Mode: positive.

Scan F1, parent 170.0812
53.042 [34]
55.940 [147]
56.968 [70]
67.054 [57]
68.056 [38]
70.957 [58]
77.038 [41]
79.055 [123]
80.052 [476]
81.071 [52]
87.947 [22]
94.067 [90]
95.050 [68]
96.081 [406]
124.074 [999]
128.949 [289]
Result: Likely formula C8H11NO3 ([M+H]+, ion C8H12NO3+). RT 3.5 min.

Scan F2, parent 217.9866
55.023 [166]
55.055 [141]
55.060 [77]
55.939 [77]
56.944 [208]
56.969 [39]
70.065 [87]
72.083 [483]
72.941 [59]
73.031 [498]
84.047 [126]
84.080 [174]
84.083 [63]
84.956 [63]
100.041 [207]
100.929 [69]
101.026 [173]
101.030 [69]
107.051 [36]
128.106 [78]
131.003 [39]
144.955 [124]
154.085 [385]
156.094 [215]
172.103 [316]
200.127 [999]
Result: Formula: undetermined. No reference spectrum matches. RT 3.5 min.

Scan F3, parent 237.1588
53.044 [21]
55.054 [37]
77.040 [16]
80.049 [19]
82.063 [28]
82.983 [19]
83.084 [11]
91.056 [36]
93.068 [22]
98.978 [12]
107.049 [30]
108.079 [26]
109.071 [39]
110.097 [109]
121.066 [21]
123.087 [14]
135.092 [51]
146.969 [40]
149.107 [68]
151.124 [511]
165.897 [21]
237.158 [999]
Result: Fragments with one fitting formula: 135.092 C8H11N2+, 110.097 C7H12N+, 55.054 C4H7+. Ranked ion formulas (unconfirmed): C13H21N2O2+, score 0.28. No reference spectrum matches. RT 3.5 min.

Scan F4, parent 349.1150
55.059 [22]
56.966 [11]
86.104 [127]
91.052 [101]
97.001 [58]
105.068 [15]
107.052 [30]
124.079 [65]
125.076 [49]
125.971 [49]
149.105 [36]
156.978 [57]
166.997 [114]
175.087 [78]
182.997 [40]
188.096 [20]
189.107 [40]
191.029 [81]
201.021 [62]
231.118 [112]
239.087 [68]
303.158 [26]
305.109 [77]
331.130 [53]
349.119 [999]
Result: Tentative composition C15H22KN2O5+. This ion alone may not settle the call. RT 3.6 min.

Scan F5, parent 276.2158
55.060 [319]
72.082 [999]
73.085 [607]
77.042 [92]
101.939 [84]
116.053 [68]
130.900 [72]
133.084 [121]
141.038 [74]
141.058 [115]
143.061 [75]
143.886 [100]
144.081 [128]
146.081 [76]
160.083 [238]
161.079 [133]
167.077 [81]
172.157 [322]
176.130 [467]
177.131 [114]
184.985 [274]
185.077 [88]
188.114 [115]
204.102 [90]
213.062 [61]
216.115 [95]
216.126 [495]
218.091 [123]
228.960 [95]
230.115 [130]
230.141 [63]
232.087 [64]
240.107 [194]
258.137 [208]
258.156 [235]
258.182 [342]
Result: Fragments with one fitting formula: 146.081 C6H12NO3+. Formula: undetermined. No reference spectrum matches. RT 3.6 min.

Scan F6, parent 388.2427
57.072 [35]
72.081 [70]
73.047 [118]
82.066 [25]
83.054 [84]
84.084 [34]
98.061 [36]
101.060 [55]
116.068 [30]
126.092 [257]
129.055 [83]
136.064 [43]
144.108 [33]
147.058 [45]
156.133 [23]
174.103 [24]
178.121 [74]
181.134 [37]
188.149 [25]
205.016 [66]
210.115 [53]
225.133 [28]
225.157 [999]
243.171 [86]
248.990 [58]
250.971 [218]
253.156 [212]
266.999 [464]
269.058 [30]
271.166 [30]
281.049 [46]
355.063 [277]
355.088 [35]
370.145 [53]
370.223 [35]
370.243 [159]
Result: Fragments with one fitting formula: 129.055 C6H9O3+, 72.081 C4H10N+. Formula: undetermined. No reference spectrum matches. RT 3.6 min.

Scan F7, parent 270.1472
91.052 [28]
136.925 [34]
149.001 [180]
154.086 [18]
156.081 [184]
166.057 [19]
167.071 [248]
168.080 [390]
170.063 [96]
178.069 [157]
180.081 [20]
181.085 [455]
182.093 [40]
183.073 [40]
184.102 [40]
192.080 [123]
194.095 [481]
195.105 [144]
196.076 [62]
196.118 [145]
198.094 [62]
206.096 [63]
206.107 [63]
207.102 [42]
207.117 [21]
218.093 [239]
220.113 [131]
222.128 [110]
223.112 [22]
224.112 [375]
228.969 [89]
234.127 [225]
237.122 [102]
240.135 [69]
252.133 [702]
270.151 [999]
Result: Losses from the precursor: 2 H2O to 234.127. Formula: undetermined. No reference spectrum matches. RT 3.6 min.

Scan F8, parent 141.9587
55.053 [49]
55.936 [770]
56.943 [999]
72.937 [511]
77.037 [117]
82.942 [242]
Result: Reads as inorganic or metal-containing ion. RT 3.6 min.

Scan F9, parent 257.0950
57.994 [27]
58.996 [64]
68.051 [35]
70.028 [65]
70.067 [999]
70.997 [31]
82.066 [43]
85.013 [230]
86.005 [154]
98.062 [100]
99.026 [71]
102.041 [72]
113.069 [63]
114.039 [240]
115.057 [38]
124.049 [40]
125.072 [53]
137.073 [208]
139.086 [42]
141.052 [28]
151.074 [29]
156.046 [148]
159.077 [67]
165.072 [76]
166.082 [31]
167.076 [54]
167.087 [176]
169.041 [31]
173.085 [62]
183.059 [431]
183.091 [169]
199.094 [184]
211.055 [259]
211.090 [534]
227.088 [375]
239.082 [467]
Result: Losses from the precursor: CH2O2 to 211.090. Fragments with one fitting formula: 125.072 C6H9N2O+. Formula: undetermined. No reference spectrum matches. RT 3.6 min.

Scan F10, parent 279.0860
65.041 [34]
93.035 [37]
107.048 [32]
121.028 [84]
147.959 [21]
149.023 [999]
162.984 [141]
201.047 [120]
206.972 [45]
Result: Ranked ion formulas (unconfirmed): C14H15O6+, score 0.94. The first would be C14H14O6 as [M+H]+. Assuming C14H15O6+: assigned ions: 149.023 C8H5O3+, 121.028 C7H5O2+. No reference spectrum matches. RT 3.6 min.

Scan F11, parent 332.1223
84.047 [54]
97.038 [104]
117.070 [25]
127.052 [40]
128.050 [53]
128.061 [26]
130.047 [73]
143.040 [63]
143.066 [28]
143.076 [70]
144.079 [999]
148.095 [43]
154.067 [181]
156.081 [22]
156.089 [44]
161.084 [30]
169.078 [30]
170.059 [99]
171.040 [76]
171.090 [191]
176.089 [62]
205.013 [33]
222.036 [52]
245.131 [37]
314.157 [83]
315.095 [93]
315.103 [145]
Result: Fragments with one fitting formula: 171.040 C6H7N2O4+, 128.050 C9H6N+. Formula: undetermined. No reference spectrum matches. RT 3.7 min.

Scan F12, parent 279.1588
55.938 [25]
57.073 [22]
65.040 [53]
93.034 [29]
107.050 [39]
121.028 [94] <C7H5O2+ loss of C9H18O2>
147.961 [32]
149.023 [999] <C8H5O3+ loss of C8H18O>
162.983 [239]
201.045 [99]
206.972 [119]
207.982 [25]
Result: [M+H]+ of C16H22O4; a weak lead is Dibutyl phthalate, CCCCOC(=O)c1ccccc1C(=O)OCCCC or something close to it. Class: Benzene and substituted derivatives. RT 3.7 min.
Structure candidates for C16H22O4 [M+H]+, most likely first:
Octyl hydrogen phthalate, CCCCCCCCOC(=O)c1ccccc1C(=O)O (0.30)
Dibutyl phthalate, CCCCOC(=O)c1ccccc1C(=O)OCCCC (0.06)
Diisobutyl phthalate, CC(C)COC(=O)c1ccccc1C(=O)OCC(C)C (0.04)
2-(2-methylheptoxycarbonyl)benzoic acid, CCCCCC(C)COC(=O)c1ccccc1C(=O)O (0.04)
2-(5-methylheptoxycarbonyl)benzoic acid, CCC(C)CCCCOC(=O)c1ccccc1C(=O)O (0.03)
not listed (0.53)

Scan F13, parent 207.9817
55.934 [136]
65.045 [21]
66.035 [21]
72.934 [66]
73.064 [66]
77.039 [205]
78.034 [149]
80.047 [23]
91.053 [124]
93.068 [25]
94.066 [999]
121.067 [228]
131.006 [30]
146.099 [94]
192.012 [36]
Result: Formula: undetermined. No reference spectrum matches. RT 3.7 min.

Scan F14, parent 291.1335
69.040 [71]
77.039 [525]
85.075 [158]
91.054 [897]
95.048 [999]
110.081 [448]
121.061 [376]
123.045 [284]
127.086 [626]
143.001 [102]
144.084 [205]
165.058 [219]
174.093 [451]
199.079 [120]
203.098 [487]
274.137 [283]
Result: Ranked ion formulas (unconfirmed): C15H19N2O4+, score 0.64. The first would be C15H18N2O4 as [M+H]+. Assuming C15H19N2O4+: fragment formulas: 127.086 C6H11N2O+, 123.045 C7H7O2+, 121.061 C3H9N2O3+, 95.048 C6H7O+, 91.054 C7H7+, 77.039 C6H5+. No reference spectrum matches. RT 3.7 min.

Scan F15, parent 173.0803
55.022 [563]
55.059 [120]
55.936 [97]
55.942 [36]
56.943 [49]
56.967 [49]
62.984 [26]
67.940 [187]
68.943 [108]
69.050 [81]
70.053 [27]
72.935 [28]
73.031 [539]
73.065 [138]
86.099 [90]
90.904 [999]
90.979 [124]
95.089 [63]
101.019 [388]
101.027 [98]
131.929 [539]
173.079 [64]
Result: Tentative composition C8H13O4+. The call may need more than this one scan. Some main peaks are unassigned, so the spectrum may be mixed. RT 3.7 min.

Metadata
Source given for the study: vinegar
MS platform: Agilent 5977B,  TripleTOF5600
This injection: material: commercial vinegar
Study: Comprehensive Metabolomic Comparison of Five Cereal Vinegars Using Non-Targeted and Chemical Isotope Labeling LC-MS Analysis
